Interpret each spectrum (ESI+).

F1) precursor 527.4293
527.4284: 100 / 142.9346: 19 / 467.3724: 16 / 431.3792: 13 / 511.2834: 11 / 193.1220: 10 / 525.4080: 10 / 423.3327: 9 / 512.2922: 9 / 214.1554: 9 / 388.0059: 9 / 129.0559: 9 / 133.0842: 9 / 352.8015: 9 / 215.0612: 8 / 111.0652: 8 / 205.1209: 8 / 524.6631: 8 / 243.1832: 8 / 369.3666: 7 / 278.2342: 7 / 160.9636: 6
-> Low-mass fragments fit 111.0652 C4H7N4+. Retention time: 9.2 min.

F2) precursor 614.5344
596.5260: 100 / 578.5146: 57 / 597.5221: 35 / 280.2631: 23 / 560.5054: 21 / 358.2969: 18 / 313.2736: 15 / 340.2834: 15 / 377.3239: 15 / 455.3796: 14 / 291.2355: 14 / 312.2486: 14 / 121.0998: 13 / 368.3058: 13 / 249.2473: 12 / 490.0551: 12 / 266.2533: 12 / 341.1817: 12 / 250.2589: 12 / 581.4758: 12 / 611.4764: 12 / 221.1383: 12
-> Ion formula C36H72NO6+; adduct and structure open. Retention time: 8.7 min.

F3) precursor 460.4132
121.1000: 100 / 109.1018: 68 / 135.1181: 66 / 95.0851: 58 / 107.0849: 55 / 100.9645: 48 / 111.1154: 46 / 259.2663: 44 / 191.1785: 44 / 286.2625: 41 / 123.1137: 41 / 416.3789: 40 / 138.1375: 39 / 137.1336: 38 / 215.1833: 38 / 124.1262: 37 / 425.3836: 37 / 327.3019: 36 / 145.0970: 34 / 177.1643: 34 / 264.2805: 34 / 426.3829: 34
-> Ion formula C30H54NO2+; adduct and structure open. Some main peaks are unassigned, so the spectrum may be mixed. Retention time: 9.0 min.

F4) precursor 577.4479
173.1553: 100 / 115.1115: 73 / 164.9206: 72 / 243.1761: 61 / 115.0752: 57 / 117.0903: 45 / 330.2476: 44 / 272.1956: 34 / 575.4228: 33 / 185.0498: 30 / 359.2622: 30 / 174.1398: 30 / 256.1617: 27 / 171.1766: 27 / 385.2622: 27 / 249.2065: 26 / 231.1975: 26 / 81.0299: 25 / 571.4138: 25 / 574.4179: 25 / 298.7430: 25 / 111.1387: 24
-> Tentative composition C35H61O6+. A better scan would help confirm this. Retention time: 9.0 min.

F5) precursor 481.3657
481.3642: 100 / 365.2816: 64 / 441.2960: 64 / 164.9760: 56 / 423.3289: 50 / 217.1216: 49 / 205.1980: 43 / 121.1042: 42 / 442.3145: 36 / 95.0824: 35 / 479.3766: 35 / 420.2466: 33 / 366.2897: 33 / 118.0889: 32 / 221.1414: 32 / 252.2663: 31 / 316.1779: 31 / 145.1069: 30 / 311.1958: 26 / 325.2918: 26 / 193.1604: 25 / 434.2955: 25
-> Tentative composition C30H50NaO3+. This ion alone may not settle the call. Some main peaks are unassigned, so the spectrum may be mixed. Retention time: 9.1 min.

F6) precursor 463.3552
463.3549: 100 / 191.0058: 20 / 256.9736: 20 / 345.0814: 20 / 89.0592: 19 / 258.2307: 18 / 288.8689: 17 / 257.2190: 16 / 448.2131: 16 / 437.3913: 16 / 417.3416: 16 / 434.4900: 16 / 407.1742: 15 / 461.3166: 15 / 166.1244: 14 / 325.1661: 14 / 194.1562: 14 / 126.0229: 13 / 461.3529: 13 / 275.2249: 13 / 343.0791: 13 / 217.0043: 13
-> Tentative composition C30H48NaO2+. This ion alone may not settle the call. Some main peaks are unassigned, so the spectrum may be mixed. Retention time: 9.0 min.

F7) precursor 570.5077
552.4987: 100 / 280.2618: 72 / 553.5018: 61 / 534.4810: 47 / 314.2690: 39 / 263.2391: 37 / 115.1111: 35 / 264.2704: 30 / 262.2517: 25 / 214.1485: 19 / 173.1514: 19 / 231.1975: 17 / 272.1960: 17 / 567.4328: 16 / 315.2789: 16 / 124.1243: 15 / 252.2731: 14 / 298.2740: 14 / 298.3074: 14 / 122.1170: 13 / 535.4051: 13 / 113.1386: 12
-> Ion C34H68NO5+, likely [M+H]+ of C34H67NO5; structure open. Retention time: 9.0 min.
Annotated peaks: 115.1111 C7H15O+; 231.1975 C16H25N+•; 262.2517 C18H32N+; 280.2618 C18H34NO+; 298.2740 C18H36NO2+; 314.2690 C18H36NO3+; 552.4987 C34H66NO4+

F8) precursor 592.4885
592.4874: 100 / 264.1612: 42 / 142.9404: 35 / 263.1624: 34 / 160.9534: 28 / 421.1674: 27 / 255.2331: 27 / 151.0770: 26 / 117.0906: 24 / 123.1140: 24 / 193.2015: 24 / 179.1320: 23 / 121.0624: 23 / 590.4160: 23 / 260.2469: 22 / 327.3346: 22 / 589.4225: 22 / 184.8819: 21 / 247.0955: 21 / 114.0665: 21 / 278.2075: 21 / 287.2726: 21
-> Tentative composition C34H67NNaO5+. This ion alone may not settle the call. Retention time: 9.0 min.

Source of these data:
Source given for the study: Homo sapiens
Mass spectrometer: maXis
Preparation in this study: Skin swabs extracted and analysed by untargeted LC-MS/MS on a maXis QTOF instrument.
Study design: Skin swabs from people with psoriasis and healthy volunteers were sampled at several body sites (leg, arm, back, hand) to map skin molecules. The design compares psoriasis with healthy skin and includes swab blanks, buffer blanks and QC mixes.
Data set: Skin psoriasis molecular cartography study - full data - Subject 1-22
Keywords: Skin, Psoriasis
